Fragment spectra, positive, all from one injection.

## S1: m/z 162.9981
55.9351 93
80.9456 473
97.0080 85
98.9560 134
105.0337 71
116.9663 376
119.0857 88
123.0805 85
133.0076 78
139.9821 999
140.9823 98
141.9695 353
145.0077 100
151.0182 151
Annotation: Likely inorganic or metal-containing ion. This scan alone may not settle the call. Eluted at 58 s.

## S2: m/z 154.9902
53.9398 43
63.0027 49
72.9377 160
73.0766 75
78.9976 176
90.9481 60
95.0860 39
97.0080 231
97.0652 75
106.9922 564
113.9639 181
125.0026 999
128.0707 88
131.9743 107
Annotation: Reads as iron adduct ion (FeC4H7N2O+). This scan alone may not settle the call. Eluted at 60 s.

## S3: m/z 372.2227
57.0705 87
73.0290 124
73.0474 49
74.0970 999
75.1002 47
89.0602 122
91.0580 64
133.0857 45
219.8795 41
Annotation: Best ion formula, uncertain: C15H34NO9+. Eluted at 64 s.
Peak assignments: 57.0705 C4H9+ | 73.0290 C3H5O2+ | 89.0602 C4H9O2+

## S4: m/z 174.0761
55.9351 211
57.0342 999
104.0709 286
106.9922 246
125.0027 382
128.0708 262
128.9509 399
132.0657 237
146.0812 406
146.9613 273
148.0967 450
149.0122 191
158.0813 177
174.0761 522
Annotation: Best ion formula, uncertain: C7H12NO4+. Eluted at 65 s.

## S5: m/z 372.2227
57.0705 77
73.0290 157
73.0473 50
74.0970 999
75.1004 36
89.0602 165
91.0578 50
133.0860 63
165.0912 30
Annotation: Best ion formula, uncertain: C15H34NO9+. Eluted at 69 s.
Peak assignments: 57.0705 C4H9+ | 73.0290 C3H5O2+ | 89.0602 C4H9O2+

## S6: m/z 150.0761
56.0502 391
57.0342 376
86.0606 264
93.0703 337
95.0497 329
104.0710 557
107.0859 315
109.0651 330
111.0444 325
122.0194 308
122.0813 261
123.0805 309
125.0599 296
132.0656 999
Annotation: Ion C5H12NO4+, likely [M+H]+ of C5H11NO4; structure open. Much of the strong signal is not assigned to this ion. Eluted at 61 s.

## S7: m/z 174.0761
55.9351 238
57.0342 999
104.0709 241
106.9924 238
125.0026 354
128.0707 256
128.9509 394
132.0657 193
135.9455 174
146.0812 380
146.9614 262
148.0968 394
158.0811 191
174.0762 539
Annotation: Best ion formula, uncertain: C7H12NO4+. Eluted at 59 s.

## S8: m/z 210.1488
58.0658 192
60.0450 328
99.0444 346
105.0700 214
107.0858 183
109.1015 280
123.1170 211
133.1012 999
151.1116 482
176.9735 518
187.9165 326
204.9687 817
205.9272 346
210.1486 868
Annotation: Composition C12H20NO2+; not identified further. This scan alone may not settle the call. Eluted at 68 s.
Peak assignments: 58.0658 C3H8N+ | 60.0450 C2H6NO+ | 99.0444 C5H7O2+ | 105.0700 C8H9+ | 107.0858 C8H11+ | 109.1015 C8H13+ | 123.1170 C9H15+ (loss of C3H5NO2) | 151.1116 C10H15O+ (loss of C2H5NO) | 210.1486 C12H20NO2+ (precursor)

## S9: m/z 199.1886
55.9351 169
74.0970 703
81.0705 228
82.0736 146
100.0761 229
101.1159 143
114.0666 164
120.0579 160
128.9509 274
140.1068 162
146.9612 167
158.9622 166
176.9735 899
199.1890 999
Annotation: Best ion formula, uncertain: C12H24NO+. What was isolated is the M+1 isotope of that ion. Eluted at 58 s.

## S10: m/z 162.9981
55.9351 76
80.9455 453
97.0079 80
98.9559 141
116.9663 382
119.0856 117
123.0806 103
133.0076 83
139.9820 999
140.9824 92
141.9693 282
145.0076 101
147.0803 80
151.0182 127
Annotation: Likely inorganic or metal-containing ion. This scan alone may not settle the call. Eluted at 64 s.

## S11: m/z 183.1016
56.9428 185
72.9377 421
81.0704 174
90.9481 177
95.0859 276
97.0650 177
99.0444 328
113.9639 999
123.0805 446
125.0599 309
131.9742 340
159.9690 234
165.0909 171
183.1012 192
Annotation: Best ion formula, uncertain: C10H15O3+. Eluted at 60 s.
Peak assignments: 81.0704 C6H9+ | 95.0859 C7H11+ (loss of C3H4O3) | 97.0650 C6H9O+ (loss of C4H6O2) | 99.0444 C5H7O2+ (loss of C5H8O) | 123.0805 C8H11O+ (loss of C2H4O2) | 125.0599 C7H9O2+ (loss of C3H6O) | 165.0909 C10H13O2+ (loss of H2O) | 183.1012 C10H15O3+ (precursor)

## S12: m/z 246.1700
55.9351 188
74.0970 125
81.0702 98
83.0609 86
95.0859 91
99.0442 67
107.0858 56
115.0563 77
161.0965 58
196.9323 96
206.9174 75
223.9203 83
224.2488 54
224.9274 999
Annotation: Ion C12H24NO4+, likely [M+NH4]+ of C12H20O4; structure open. Much of the strong signal is not assigned to this ion. Eluted at 58 s.

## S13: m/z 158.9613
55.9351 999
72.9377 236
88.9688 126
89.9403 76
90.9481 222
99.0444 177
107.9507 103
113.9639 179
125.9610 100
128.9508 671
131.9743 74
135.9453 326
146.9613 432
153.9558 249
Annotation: Likely inorganic or metal-containing ion. Eluted at 58 s.

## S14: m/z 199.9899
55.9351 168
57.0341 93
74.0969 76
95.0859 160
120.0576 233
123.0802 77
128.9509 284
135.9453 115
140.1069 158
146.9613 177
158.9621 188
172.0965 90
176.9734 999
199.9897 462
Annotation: Likely inorganic or metal-containing ion. This scan alone may not settle the call. Eluted at 61 s.

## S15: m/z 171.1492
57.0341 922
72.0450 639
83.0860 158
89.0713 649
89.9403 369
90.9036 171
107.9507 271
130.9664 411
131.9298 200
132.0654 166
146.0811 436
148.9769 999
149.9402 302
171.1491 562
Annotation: Ion C9H19N2O+, likely [M+H]+ of C9H18N2O; structure open. Much of the strong signal is not assigned to this ion. Eluted at 64 s.

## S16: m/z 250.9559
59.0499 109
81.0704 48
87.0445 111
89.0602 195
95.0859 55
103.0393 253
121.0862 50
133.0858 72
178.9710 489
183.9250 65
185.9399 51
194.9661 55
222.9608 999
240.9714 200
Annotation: Likely inorganic or metal-containing ion. Eluted at 62 s.

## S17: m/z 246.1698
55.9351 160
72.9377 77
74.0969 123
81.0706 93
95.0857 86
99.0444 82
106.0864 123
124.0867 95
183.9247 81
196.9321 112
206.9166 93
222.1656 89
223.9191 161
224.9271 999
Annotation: Ion C12H24NO4+, likely [M+NH4]+ of C12H20O4; structure open. Much of the strong signal is not assigned to this ion. Eluted at 70 s.

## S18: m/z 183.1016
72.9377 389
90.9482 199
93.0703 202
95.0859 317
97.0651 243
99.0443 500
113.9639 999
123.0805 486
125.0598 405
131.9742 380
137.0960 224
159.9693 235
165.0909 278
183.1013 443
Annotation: Ion C10H15O3+, likely [M+H]+ of C10H14O3; structure open. Eluted at 66 s.
Peak assignments: 93.0703 C7H9+ (loss of C3H6O3) | 95.0859 C7H11+ (loss of C3H4O3) | 97.0651 C6H9O+ (loss of C4H6O2) | 99.0443 C5H7O2+ (loss of C5H8O) | 123.0805 C8H11O+ (loss of C2H4O2) | 125.0598 C7H9O2+ (loss of C3H6O) | 137.0960 C9H13O+ (loss of CH2O2) | 165.0909 C10H13O2+ (loss of H2O) | 183.1013 C10H15O3+ (precursor)

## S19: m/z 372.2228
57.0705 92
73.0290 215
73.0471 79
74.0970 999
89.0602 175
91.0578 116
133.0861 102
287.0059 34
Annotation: Best ion formula, uncertain: C15H34NO9+. Eluted at 58 s.
Peak assignments: 57.0705 C4H9+ | 73.0290 C3H5O2+ | 89.0602 C4H9O2+

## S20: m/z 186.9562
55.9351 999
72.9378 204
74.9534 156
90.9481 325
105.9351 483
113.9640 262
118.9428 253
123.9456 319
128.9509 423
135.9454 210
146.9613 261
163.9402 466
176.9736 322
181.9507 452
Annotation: Likely inorganic or metal-containing ion. Eluted at 61 s.

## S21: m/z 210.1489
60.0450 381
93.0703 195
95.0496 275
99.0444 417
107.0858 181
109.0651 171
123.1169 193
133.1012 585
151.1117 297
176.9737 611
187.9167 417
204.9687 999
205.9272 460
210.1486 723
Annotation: Composition C12H20NO2+; not identified further. This scan alone may not settle the call. Eluted at 63 s.
Peak assignments: 60.0450 C2H6NO+ | 93.0703 C7H9+ | 95.0496 C6H7O+ | 99.0444 C5H7O2+ | 107.0858 C8H11+ | 109.0651 C7H9O+ | 123.1169 C9H15+ (loss of C3H5NO2) | 151.1117 C10H15O+ (loss of C2H5NO) | 210.1486 C12H20NO2+ (precursor)

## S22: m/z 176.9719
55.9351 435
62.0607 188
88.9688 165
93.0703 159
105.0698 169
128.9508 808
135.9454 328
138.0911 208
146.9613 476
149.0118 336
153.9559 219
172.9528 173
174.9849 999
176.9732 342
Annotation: Reads as iron adduct ion (FeC4H6N2ONa+). Eluted at 62 s.

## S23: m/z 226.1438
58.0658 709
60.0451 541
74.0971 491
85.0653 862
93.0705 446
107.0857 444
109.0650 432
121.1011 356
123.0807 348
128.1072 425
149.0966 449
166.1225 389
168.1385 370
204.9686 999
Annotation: Best ion formula, uncertain: C12H20NO3+. Eluted at 63 s.
Peak assignments: 58.0658 C3H8N+ | 60.0451 C2H6NO+ | 74.0971 C4H12N+ | 85.0653 C5H9O+ | 93.0705 C7H9+ | 107.0857 C8H11+ | 109.0650 C7H9O+ | 123.0807 C8H11O+ | 128.1072 C7H14NO+ (loss of C5H6O2) | 149.0966 C10H13O+ (loss of C2H7NO2) | 166.1225 C10H16NO+ (loss of C2H4O2) | 168.1385 C10H18NO+ (loss of C2H2O2)

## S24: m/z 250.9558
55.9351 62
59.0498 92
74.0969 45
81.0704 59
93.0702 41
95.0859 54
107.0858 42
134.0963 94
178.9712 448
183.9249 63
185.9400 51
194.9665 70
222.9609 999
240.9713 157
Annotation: Likely inorganic or metal-containing ion. Eluted at 68 s.

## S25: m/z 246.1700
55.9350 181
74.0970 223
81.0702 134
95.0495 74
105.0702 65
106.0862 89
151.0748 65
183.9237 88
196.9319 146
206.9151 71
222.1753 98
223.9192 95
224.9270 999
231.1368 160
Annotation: Composition C12H24NO4+; not identified further. Much of the strong signal is not assigned to this ion. Eluted at 64 s.

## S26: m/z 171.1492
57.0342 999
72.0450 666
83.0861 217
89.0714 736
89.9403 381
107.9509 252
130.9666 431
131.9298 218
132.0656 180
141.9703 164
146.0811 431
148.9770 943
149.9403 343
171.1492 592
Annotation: Ion C9H19N2O+, likely [M+H]+ of C9H18N2O; structure open. Much of the strong signal is not assigned to this ion. Eluted at 58 s.

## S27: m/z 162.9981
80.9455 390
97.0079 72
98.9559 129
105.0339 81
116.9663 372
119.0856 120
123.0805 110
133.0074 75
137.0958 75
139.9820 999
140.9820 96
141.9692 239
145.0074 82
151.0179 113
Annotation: Likely inorganic or metal-containing ion. This scan alone may not settle the call. Eluted at 69 s.

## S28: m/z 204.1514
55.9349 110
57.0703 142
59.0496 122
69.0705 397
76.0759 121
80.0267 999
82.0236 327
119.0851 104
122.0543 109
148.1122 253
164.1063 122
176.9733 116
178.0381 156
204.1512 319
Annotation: Small ions: 148.1122 C10H14N+, 57.0703 C4H9+. Eluted at 64 s.

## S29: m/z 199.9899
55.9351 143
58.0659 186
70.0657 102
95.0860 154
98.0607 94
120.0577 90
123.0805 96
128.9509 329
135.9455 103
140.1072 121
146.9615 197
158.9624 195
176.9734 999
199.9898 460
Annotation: No confident match or formula. Eluted at 67 s.

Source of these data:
Source given for the study: environmental samples
Instrument: Q Exactive HF
Study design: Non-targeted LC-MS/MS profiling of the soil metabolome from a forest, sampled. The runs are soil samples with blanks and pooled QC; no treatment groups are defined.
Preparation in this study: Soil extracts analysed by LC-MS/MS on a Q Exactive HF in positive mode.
This injection: method: positive mode LC-MS/MS, Q Exactive HF; setting: forest; material: forest soil
Data set: Tuebingen Forest Soil Meta-Metabolome
